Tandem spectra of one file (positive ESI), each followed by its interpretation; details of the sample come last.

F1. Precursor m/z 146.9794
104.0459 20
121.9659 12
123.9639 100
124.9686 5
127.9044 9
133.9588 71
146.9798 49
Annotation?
Likely inorganic or metal-containing ion. Estimated probability 0.80. Eluted at 597 s.

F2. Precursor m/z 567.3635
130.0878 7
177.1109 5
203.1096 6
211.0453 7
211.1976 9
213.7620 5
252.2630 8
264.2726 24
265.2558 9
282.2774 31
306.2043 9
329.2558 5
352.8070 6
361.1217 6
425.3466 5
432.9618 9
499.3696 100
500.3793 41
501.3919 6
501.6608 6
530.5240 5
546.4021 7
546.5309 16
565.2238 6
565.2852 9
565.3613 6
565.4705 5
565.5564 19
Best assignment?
Best ion formula, uncertain: C30H51N2O8+. Eluted at 597 s.

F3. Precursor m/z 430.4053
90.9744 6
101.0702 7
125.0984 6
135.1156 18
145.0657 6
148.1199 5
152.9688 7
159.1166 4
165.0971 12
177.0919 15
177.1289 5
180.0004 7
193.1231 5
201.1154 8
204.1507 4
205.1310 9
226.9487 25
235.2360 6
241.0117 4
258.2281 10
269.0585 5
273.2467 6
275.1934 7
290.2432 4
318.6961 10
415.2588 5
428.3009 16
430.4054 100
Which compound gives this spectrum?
Best ion formula, uncertain: C29H52NO+. This scan alone may not settle the call. Eluted at 598 s.

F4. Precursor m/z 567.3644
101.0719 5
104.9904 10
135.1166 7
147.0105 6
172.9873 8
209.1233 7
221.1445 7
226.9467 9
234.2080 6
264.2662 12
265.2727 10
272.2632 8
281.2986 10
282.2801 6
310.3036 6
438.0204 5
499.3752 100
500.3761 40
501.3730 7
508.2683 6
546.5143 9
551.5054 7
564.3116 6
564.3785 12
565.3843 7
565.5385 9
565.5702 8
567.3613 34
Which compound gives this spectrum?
Fragments with one fitting formula: 135.1166 C10H15+, 101.0719 C4H9N2O+. No confident formula. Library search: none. Eluted at 599 s.

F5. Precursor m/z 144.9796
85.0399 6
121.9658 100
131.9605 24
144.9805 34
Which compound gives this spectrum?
Likely inorganic or metal-containing ion. Estimated probability 0.80. Eluted at 608 s.

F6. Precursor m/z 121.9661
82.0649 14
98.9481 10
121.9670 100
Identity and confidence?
Likely inorganic or metal-containing ion. This scan alone may not settle the call. Estimated probability 0.52. Eluted at 611 s.

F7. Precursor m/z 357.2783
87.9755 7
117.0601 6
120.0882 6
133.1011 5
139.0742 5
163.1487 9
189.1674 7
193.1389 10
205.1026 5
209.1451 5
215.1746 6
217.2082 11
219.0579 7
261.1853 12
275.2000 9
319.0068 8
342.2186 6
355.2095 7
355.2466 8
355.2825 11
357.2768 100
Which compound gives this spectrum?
Ion formula C24H37O2+; adduct and structure open. This scan alone may not settle the call. Eluted at 614 s.

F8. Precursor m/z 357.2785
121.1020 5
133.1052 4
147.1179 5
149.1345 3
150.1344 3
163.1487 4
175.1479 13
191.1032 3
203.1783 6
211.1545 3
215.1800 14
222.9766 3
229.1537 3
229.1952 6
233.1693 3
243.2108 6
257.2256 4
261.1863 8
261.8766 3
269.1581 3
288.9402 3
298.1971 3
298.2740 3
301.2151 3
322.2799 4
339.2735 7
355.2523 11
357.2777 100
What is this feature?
Ion formula C24H37O2+; adduct and structure open. Eluted at 615 s.

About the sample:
Organism: Homo sapiens
MS platform: maXis
Study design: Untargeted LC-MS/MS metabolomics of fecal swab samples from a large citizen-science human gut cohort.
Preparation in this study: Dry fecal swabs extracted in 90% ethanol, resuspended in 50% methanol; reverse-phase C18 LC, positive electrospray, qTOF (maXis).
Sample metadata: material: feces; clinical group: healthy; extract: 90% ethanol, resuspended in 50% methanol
Project: AmericanGut3K dataset
MassIVE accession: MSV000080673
